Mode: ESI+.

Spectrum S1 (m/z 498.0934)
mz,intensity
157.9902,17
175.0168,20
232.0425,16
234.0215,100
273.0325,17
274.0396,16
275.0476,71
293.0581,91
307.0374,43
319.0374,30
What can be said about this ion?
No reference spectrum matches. Candidate ion formulas, none certain: C23H22ClNNaO8+, score 0.10. tR 93 s.

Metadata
Organism: Homo sapiens
Mass spectrometer: Q Exactive
Method: C18 positive ESI, Q Exactive
Extract: methanol
Material: urine
Clinical group: healthy
Study: Amerindians UrbanizationGradient
